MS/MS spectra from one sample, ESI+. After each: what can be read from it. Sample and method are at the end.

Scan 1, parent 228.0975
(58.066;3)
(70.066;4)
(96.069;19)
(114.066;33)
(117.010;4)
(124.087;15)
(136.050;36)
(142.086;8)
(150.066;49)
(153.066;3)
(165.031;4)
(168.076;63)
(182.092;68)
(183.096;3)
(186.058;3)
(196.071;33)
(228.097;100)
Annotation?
Neutral losses: CH4O to 196.071, CH2O2 to 182.092, C2H4O2 to 168.076. Fragment formulas: 196.071 C8H10N3O3+, 182.092 C8H12N3O2+, 168.076 C7H10N3O2+, 150.066 C7H8N3O+, 136.050 C6H6N3O+, 114.066 C4H8N3O+. [M+H]+ of C9H13N3O4, probably COC(=O)NC(Cc1cncn1C)C(=O)O. Confidence 0.75. Observed at 1.6 min.
Possible structures for C9H13N3O4 [M+H]+ (probability): COC(=O)NC(Cc1cncn1C)C(=O)O (75%) | something else (25%)

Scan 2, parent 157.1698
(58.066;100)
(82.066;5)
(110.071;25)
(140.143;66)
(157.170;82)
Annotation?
Neutral losses: NH3 to 140.143. Fragment formulas: 140.143 C9H18N+, 58.066 C3H8N+. [M+H]+ of C9H20N2; best candidate, uncertain: 4-Amino-2,2,6,6-tetramethylpyridine, CC1(C)CC(N)CC(C)(C)N1. Confidence 0.52. Observed at 1.6 min.
Possible structures for C9H20N2 [M+H]+ (probability): 4-Amino-2,2,6,6-tetramethylpyridine, CC1(C)CC(N)CC(C)(C)N1 (52%) | something else (48%)

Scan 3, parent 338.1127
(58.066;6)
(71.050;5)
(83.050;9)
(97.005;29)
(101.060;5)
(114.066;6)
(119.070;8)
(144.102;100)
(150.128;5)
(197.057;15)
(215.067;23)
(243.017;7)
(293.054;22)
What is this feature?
Small ions: 119.070 C5H11O3+, 83.050 C5H7O+, 58.066 C3H8N+. Formula: undetermined. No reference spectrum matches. Observed at 1.6 min.

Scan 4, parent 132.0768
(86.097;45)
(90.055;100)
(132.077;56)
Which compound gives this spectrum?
[M+H]+ of C4H9N3O2, probably Creatine, CN(CC(=O)O)C(=N)N. Confidence 0.89. Observed at 1.6 min.
Possible structures for C4H9N3O2 [M+H]+ (probability): Creatine, CN(CC(=O)O)C(=N)N (89%) | something else (11%)

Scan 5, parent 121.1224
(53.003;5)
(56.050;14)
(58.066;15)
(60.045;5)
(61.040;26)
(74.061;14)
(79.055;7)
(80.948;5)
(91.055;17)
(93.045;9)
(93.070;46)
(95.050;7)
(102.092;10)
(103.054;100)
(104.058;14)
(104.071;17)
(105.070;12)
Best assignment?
Formula: undetermined. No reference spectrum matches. Observed at 1.7 min.

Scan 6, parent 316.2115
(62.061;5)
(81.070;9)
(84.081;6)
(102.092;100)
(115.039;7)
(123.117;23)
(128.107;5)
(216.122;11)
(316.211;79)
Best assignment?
Main product ions: 123.117 C9H15+, 102.092 C5H12NO+, 81.070 C6H9+. Likely formula C16H29NO5 ([M+H]+, ion C16H30NO5+). Confidence 0.90. Observed at 1.6 min.
Possible structures for C16H29NO5 [M+H]+ (probability): COC(=O)CCC(=O)OCCN1C(C)(C)CC(O)CC1(C)C (11%) | CC1(C)CC(OC(=O)CCCC(=O)O)CC(C)(C)N1CCO (in silico) (3%) | COC(=O)CCC(=O)OC1CC(C)(C)N(CCO)C(C)(C)C1 (in silico) (3%) | something else (83%)

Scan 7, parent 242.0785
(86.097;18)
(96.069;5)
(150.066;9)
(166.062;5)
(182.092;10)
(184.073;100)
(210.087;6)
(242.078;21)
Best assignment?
Best ion formula, uncertain: C7H17NO6P+. This scan alone may not settle the call. Confidence 0.73. Observed at 1.6 min.
Possible structures for C7H17NO6P [M+H]+ (probability): C[N+](C)(C)CCOP(=O)(O)OCC(=O)O (24%) | something else (76%)

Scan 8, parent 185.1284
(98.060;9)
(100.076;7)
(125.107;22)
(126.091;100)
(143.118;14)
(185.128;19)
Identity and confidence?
Neutral losses: C2H2O to 143.118, C2H4O2 to 125.107. Likely formula C9H16N2O2 ([M+H]+, ion C9H17N2O2+). Confidence 0.87. Observed at 1.6 min.
Possible structures for C9H16N2O2 [M+H]+ (probability): N-[3-(2-oxopyrrolidin-1-yl)propyl]acetamide, CC(=O)NCCCN1CCCC1=O (44%) | something else (56%)

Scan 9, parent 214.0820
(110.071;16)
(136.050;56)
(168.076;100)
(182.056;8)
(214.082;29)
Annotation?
Neutral losses: CH2O2 to 168.076. Fragments: 182.056 C7H8N3O3+, 168.076 C7H10N3O2+, 136.050 C6H6N3O+, 110.071 C5H8N3+. [M+H]+ of C8H11N3O4, probably 3-(1H-imidazol-5-yl)-2-(methoxycarbonylamino)propanoic acid, COC(=O)NC(Cc1cnc[nH]1)C(=O)O. Confidence 0.75. Observed at 1.6 min.
Possible structures for C8H11N3O4 [M+H]+ (probability): 3-(1H-imidazol-5-yl)-2-(methoxycarbonylamino)propanoic acid, COC(=O)NC(Cc1cnc[nH]1)C(=O)O (75%) | something else (25%)

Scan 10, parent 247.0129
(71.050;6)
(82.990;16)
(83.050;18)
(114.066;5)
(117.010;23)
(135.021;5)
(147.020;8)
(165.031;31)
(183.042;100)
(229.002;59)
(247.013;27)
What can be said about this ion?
Neutral losses: H2O to 229.002. Main product ions: 229.002 C5H11O6P2+, 165.031 C5H10O4P+, 147.020 C5H8O3P+, 83.050 C5H7O+, 82.990 H4O3P+, 71.050 C4H7O+. Likely formula C5H12O7P2 ([M+H]+, ion C5H13O7P2+). Confidence 0.90. Observed at 1.6 min.

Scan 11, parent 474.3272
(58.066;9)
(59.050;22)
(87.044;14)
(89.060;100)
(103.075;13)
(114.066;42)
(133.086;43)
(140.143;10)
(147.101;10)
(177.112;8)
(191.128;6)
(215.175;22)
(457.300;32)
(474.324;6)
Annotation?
Main product ions: 457.300 C21H45O10+, 133.086 C6H13O3+, 89.060 C4H9O2+, 59.050 C3H7O+. Likely formula C21H44O10 ([M+NH4]+, ion C21H48NO10+). Confidence 0.76. Observed at 1.7 min.

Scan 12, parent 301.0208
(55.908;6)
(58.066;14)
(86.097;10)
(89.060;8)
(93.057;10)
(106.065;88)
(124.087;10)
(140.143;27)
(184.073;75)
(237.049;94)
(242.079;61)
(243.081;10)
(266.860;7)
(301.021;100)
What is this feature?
Small ions: 106.065 C7H8N+, 89.060 C4H9O2+, 86.097 C5H12N+, 58.066 C3H8N+. Formula: undetermined. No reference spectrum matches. Observed at 1.6 min.

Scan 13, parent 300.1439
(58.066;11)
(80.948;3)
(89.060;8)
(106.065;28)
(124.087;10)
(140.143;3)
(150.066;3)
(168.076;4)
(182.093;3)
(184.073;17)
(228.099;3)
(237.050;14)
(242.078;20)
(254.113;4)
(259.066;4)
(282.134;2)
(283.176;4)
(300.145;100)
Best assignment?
Ranked ion formulas (unconfirmed): C14H22NO6+ 0.90. Top candidate: [M+H]+ of C14H21NO6. Under C14H22NO6+: fragments: 140.143 C9H18N+, 106.065 C7H8N+, 89.060 C4H9O2+, 58.066 C3H8N+. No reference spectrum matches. Observed at 1.6 min.

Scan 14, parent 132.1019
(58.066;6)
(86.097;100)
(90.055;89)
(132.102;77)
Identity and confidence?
Neutral losses: C3H6 to 90.055, CH2O2 to 86.097. Assigned ions: 90.055 C3H8NO2+, 86.097 C5H12N+, 58.066 C3H8N+. [M+H]+ of C6H13NO2; a weak lead is Leucine, CC(C)CC(N)C(=O)O or something close to it. Confidence 0.55. Observed at 1.6 min.
Possible structures for C6H13NO2 [M+H]+ (probability): Leucine, CC(C)CC(N)C(=O)O (55%) | Isoleucine, CCC(C)C(N)C(=O)O (6%) | something else (39%)

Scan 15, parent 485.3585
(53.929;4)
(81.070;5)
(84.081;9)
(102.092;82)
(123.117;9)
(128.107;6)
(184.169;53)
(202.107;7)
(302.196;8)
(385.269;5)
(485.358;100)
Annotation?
Main product ions: 202.107 C9H16NO4+, 184.169 C11H22NO+, 128.107 C7H14NO+, 123.117 C9H15+, 102.092 C5H12NO+, 84.081 C5H10N+. [M+H]+ of C26H48N2O6; a weak lead is CC1(C)CC(OC(=O)CCC(=O)OC2CC(C)(C)N(CCO)C(C)(C)C2)CC(C)(C)N1CCO or something close to it. Confidence 0.52. Observed at 1.6 min.
Possible structures for C26H48N2O6 [M+H]+ (probability): CC1(C)CC(OC(=O)CCC(=O)OC2CC(C)(C)N(CCO)C(C)(C)C2)CC(C)(C)N1CCO (40%) | CCON1C(C)(C)CC(OC(=O)CCC(=O)OC2CC(C)(C)N(OCC)C(C)(C)C2)CC1(C)C (3%) | CC1(C)CC(O)CC(C)(C)N1CCOC(=O)CCC(=O)OC1CC(C)(C)N(CCO)C(C)(C)C1 (in silico) (3%) | CC(O)N1C(C)(C)CC(OC(=O)CCC(=O)OC2CC(C)(C)N(C(C)O)C(C)(C)C2)CC1(C)C (3%) | something else (51%)

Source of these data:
Organism: Homo sapiens
Acquired on: Q-Exactive MS
Study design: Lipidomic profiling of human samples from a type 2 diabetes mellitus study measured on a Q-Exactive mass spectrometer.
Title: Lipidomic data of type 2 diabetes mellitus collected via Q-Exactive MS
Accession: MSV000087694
